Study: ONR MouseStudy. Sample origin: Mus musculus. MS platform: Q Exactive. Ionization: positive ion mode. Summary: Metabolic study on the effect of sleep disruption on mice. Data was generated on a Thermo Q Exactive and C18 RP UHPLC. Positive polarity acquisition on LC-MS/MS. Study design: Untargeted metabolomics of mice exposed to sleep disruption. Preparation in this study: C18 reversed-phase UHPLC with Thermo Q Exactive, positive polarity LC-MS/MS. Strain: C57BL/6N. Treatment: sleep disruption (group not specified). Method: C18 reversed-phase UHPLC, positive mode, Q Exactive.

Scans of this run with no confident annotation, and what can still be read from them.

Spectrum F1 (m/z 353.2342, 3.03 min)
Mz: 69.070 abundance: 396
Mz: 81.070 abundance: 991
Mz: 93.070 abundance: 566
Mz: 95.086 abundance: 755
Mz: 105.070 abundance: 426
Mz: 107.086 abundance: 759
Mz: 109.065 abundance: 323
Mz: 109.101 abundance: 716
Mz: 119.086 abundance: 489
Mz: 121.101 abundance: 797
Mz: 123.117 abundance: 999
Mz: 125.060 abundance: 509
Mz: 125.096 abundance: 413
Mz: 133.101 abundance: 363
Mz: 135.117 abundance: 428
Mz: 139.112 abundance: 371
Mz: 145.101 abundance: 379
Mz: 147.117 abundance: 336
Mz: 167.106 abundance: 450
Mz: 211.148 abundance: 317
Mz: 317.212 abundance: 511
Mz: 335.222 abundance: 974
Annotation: Losses from the precursor: 2 H2O to 317.212. By mass alone: 147.117 C11H15+, 145.101 C11H13+, 139.112 C9H15O+, 135.117 C10H15+, 125.096 C8H13O+, 125.060 C7H9O2+, 123.117 C9H15+, 119.086 C9H11+, 109.101 C8H13+, 107.086 C8H11+, 105.070 C8H9+, 95.086 C7H11+, 93.070 C7H9+, 81.070 C6H9+, 69.070 C5H9+. Formula candidates: C21H29N4O+ (86% of fragment height).

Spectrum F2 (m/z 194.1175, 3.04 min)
Mz: 56.965 abundance: 32
Mz: 58.066 abundance: 104 assignment: C3H8N+
Mz: 67.055 abundance: 46 assignment: C5H7+
Mz: 69.070 abundance: 33 assignment: C5H9+
Mz: 79.054 abundance: 35 assignment: C6H7+
Mz: 81.070 abundance: 92 assignment: C6H9+
Mz: 82.065 abundance: 57 assignment: C5H8N+
Mz: 93.070 abundance: 89 assignment: C7H9+
Mz: 94.065 abundance: 36 assignment: C6H8N+
Mz: 95.086 abundance: 45 assignment: C7H11+
Mz: 105.070 abundance: 33 assignment: C8H9+
Mz: 107.086 abundance: 40 assignment: C8H11+
Mz: 121.101 abundance: 48
Mz: 133.101 abundance: 65
Mz: 135.044 abundance: 360 assignment: C8H7O2+
Mz: 135.117 abundance: 80 assignment: C10H15+
Mz: 136.047 abundance: 40
Mz: 138.055 abundance: 230 assignment: C7H8NO2+
Mz: 145.029 abundance: 82
Mz: 148.112 abundance: 70 assignment: C10H14N+
Mz: 177.055 abundance: 122
Mz: 194.118 abundance: 999 assignment: C11H16NO2+ precursor
Annotation: C11H16NO2+; most likely C11H15NO2 as [M+H]+. No structure assigned.
Possible structures for C11H15NO2 [M+H]+ (probability): Isobutamben, CC(C)COC(=O)c1ccc(N)cc1, p=0.15; none of these, p=0.85

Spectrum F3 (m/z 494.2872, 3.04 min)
Mz: 60.081 abundance: 30
Mz: 70.065 abundance: 43 assignment: C4H8N+
Mz: 72.081 abundance: 23
Mz: 81.070 abundance: 32
Mz: 84.081 abundance: 45 assignment: C5H10N+
Mz: 86.097 abundance: 153 assignment: C5H12N+
Mz: 95.085 abundance: 25
Mz: 104.107 abundance: 163 assignment: C5H14NO+
Mz: 110.071 abundance: 22
Mz: 116.070 abundance: 22
Mz: 119.085 abundance: 25
Mz: 120.081 abundance: 23
Mz: 121.101 abundance: 22
Mz: 125.000 abundance: 48 assignment: C2H6O4P+
Mz: 159.117 abundance: 26
Mz: 162.091 abundance: 86 assignment: C10H12NO+
Mz: 180.102 abundance: 61 assignment: C10H14NO2+
Mz: 184.073 abundance: 999 assignment: C5H15NO4P+
Mz: 185.077 abundance: 47
Mz: 206.081 abundance: 232 assignment: C11H12NO3+
Mz: 352.139 abundance: 26
Mz: 476.279 abundance: 32
Annotation: C23H45NO8P+; most likely C23H44NO8P as [M+H]+. No structure assigned. Class: Glycerophospholipids.
